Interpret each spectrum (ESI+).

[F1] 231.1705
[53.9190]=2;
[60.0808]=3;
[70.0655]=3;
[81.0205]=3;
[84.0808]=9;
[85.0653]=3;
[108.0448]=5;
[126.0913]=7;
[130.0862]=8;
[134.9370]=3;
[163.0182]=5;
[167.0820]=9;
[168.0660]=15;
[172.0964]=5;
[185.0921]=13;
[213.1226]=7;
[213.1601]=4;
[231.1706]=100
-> Ion formula probably C11H23N2O3+. RT 1.1 min.

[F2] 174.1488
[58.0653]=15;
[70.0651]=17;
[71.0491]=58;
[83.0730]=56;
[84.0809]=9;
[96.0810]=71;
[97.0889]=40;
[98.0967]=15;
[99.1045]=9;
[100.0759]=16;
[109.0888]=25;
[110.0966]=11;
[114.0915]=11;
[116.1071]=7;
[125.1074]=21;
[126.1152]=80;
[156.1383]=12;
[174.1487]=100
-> Ion C9H20NO2+, likely [M+H]+ of C9H19NO2; structure open. A better scan would help confirm this. (p = 0.78). RT 1.1 min.
Peak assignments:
174.1487: precursor
156.1383: C9H18NO+
116.1071: C6H14NO+
114.0915: C6H12NO+
110.0966: C7H12N+
100.0759: C5H10NO+
98.0967: C6H12N+
96.0810: C6H10N+
84.0809: C5H10N+
71.0491: C4H7O+
70.0651: C4H8N+
58.0653: C3H8N+

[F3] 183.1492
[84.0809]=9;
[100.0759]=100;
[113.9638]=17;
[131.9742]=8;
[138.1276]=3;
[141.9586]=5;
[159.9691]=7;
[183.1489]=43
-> The ion is C10H19N2O+. A better scan would help confirm this. (p = 0.93). RT 1.1 min.
Peak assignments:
183.1489: precursor
100.0759: C5H10NO+
84.0809: C5H10N+

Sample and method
Species named by the depositors: Cyanobacteria
Mass spectrometer: Q Exactive
Study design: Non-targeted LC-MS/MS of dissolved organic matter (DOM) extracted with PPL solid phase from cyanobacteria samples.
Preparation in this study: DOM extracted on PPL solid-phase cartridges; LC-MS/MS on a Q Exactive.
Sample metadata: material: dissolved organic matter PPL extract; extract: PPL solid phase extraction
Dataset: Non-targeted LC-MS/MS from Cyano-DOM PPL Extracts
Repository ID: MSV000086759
